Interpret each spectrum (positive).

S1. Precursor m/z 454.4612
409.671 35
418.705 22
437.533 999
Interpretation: Tentative composition C29H60NO2+. Much of the strong signal is not assigned to this ion. Elutes at 39.7 min.

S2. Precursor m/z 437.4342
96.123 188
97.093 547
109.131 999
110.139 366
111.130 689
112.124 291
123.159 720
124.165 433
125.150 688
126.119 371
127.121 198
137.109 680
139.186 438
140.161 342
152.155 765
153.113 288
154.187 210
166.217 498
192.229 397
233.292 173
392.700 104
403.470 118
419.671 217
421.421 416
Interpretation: Tentative composition C29H57O2+. A better scan would help confirm this. Much of the strong signal is not assigned to this ion. Elutes at 39.7 min.

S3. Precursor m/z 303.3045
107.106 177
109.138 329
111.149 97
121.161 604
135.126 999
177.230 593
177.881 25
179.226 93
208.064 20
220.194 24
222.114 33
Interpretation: Composition C22H39+; not identified further. A better scan would help confirm this. Much of the strong signal is not assigned to this ion. Elutes at 39.7 min.

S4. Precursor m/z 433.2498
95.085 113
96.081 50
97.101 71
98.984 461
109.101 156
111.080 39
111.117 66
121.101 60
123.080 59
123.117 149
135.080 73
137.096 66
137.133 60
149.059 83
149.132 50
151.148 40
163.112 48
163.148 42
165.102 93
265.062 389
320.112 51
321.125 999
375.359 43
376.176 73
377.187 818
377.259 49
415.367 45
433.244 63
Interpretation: Ion C25H38O4P+, likely [M+H]+ of C25H37O4P; structure open. Elutes at 39.8 min.
Peak assignments: 377.187: C21H30O4P+ loss of C4H8 | 321.125: C17H22O4P+ | 265.062: C13H14O4P+ | 163.148: C12H19+ | 163.112: C11H15O+ | 151.148: C11H19+ | 149.132: C11H17+ | 137.133: C10H17+ | 137.096: C9H13O+ | 135.080: C9H11O+ | 123.117: C9H15+ | 123.080: C8H11O+ | 121.101: C9H13+ | 111.117: C8H15+ | 109.101: C8H13+ | 98.984: H4O4P+ | 97.101: C7H13+ | 95.085: C7H11+

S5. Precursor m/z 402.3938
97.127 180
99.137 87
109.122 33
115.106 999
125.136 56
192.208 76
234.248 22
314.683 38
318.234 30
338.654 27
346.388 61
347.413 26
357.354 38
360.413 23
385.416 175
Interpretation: Tentative composition C24H52NO3+. A better scan would help confirm this. Much of the strong signal is not assigned to this ion. Elutes at 39.9 min.

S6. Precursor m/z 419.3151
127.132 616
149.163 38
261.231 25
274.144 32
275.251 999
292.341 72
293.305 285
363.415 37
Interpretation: Composition C26H43O4+; not identified further. A better scan would help confirm this. Much of the strong signal is not assigned to this ion. Elutes at 40.1 min.

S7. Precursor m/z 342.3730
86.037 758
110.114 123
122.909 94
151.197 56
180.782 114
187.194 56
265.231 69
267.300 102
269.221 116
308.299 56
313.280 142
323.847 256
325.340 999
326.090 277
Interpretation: Composition C22H48NO+; not identified further. A better scan would help confirm this. Much of the strong signal is not assigned to this ion. Elutes at 40.1 min.

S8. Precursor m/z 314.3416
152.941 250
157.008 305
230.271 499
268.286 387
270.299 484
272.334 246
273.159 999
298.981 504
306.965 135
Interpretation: Tentative composition C20H44NO+. Much of the strong signal is not assigned to this ion. Elutes at 40.2 min.

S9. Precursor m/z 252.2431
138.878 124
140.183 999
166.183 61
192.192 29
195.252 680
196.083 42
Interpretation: Composition C15H30N3+; not identified further. A better scan would help confirm this. Much of the strong signal is not assigned to this ion. Elutes at 40.2 min.

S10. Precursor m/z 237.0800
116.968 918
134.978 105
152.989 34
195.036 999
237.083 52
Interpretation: Likely calcium adduct ion: CaC8H21O3S+. Elutes at 40.2 min.

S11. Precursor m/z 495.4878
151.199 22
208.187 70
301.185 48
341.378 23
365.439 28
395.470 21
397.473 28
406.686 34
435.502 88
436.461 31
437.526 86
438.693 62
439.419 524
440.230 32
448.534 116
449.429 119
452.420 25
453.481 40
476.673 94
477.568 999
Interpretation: Composition C31H63N2O2+; not identified further. A better scan would help confirm this. Much of the strong signal is not assigned to this ion. Elutes at 40.2 min.

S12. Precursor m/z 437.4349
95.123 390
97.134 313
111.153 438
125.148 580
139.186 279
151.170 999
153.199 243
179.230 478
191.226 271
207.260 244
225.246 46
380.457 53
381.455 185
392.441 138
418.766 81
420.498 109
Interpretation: Composition C29H57O2+; not identified further. A better scan would help confirm this. Much of the strong signal is not assigned to this ion. Elutes at 40.2 min.

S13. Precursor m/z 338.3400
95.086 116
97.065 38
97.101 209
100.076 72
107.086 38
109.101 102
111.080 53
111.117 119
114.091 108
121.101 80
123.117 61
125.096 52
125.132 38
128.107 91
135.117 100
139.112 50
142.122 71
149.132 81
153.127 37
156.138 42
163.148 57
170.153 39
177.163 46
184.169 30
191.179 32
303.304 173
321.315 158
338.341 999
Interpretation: Tentatively the lipid FA 22:1 amide (C22H43NO, [M+H]+). Elutes at 40.3 min.
Peak assignments: 338.341: C22H44NO+ (precursor) | 321.315: C22H41O+ loss of NH3 | 303.304: C22H39+ loss of H2O + NH3 | 184.169: C11H22NO+ | 177.163: C13H21+ | 170.153: C10H20NO+ | 163.148: C12H19+ | 156.138: C9H18NO+ | 153.127: C10H17O+ | 149.132: C11H17+ | 142.122: C8H16NO+ | 139.112: C9H15O+ | 135.117: C10H15+ | 128.107: C7H14NO+ | 125.132: C9H17+ | 125.096: C8H13O+ | 123.117: C9H15+ | 121.101: C9H13+ | 114.091: C6H12NO+ | 111.117: C8H15+ | 111.080: C7H11O+ | 109.101: C8H13+ | 107.086: C8H11+ | 100.076: C5H10NO+ | 97.101: C7H13+ | 97.065: C6H9O+ | 95.086: C7H11+

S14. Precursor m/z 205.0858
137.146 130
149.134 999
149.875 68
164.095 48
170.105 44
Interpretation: Tentative composition C12H13O3+. Much of the strong signal is not assigned to this ion. Elutes at 40.3 min.

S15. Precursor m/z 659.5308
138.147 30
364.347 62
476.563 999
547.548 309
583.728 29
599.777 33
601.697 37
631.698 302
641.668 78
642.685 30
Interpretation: Likely inorganic or metal-containing ion. A better scan would help confirm this. Elutes at 40.3 min.

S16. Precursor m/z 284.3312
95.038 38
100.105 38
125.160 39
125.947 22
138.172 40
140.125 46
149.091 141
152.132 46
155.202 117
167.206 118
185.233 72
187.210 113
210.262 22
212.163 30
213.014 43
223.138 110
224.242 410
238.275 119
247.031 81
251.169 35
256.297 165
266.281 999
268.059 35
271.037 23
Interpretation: Tentative composition C19H42N+. Much of the strong signal is not assigned to this ion. Elutes at 40.4 min.

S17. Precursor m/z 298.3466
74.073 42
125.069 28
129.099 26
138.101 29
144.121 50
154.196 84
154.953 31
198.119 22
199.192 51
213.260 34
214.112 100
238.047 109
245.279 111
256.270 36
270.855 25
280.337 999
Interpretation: Tentative composition C20H44N+. Elutes at 40.6 min.

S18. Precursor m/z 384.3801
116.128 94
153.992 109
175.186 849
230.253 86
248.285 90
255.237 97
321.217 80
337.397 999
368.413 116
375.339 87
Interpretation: Tentative composition C24H50NO2+. A better scan would help confirm this. Much of the strong signal is not assigned to this ion. Elutes at 40.7 min.

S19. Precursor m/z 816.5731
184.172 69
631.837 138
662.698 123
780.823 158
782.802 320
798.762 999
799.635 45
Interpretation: Tentative composition C44H83NO10P+. A better scan would help confirm this. Much of the strong signal is not assigned to this ion. Elutes at 40.7 min.

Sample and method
Species: Homo sapiens
Mass spectrometer: LTQ Orbitrap Velos
Study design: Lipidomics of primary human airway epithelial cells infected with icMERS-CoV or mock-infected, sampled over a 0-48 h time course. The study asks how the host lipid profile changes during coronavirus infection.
Treatment: icMERS-CoV infection
Material: primary human airway epithelial cells
Time: 0 h
Method: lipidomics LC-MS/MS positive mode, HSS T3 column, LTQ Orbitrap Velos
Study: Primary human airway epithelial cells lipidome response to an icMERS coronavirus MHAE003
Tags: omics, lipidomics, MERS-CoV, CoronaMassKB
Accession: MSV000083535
